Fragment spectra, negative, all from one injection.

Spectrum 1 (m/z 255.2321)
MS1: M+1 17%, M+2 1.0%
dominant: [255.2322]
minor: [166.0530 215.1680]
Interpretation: Composition C16H31O2-; not identified further. This scan alone may not settle the call. Retention time: 6 s. Energy setting: 35.

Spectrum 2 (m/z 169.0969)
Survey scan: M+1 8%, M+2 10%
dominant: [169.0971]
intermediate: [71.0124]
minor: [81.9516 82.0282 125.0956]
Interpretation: Composition C8H13N2O2-; not identified further. This scan alone may not settle the call. Retention time: 13 s. Energy setting: 35.

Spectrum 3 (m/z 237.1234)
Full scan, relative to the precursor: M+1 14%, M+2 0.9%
dominant: [237.1237 [C12H17N2O3- (precursor)]]
intermediate: [193.1335 [C11H17N2O- loss of CO2]]
minor: [56.5591 91.1925 127.6953 195.5537]
Interpretation: Tentative composition C12H17N2O3-. This scan alone may not settle the call. Confidence 0.69. Retention time: 13 s. Energy setting: 35.

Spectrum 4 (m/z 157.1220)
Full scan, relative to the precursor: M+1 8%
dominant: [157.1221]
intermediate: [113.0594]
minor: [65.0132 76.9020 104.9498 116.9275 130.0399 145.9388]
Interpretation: Tentative composition C9H17O2-. This scan alone may not settle the call. Retention time: 20 s. Energy setting: 35.

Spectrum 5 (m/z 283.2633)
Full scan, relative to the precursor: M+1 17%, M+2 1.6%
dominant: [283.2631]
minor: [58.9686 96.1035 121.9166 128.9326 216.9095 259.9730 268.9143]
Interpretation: Tentative composition C18H35O2-. Retention time: 20 s. Energy setting: 35.

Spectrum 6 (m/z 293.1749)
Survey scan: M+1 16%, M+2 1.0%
dominant: [220.1457 [C14H20O2-•] 221.1538 [C14H21O2- loss of C3H4O2] 236.1045 [C13H16O4-•]]
intermediate: [71.0124 192.1138 193.1579 207.1378 [C13H19O2- loss of C4H6O2] 249.1849 [C16H25O2- loss of CO2] 274.8797 284.3264]
minor: [54.0731 68.0340]
Interpretation: [M-H]- of C17H26O4; probably CC(C)(C)C1=CC(O)(CCC(=O)O)C=C(C(C)(C)C)C1=O or a near isomer. Class: Prenol lipids. Confidence 0.81. Retention time: 20 s. Energy setting: 35.
Candidates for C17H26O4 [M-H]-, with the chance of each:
  CC(C)(C)C1=CC(O)(CCC(=O)O)C=C(C(C)(C)C)C1=O 0.43
  not listed 0.57

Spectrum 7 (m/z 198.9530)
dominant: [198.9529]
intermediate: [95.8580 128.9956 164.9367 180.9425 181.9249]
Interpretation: Reads as inorganic or metal-containing ion. Confidence 0.65. Retention time: 23 s. Energy setting: 35.

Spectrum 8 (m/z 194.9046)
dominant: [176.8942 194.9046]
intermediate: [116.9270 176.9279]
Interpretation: Reads as inorganic or metal-containing ion. Confidence 0.80. Retention time: 23 s. Energy setting: 35.

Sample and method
Source: Mus musculus
MS platform: Thermo Q Exactive Orbitrap
Material: placenta
Genotype: wild type
Method: HILIC, polarity switching, 13C-glucose tracing
This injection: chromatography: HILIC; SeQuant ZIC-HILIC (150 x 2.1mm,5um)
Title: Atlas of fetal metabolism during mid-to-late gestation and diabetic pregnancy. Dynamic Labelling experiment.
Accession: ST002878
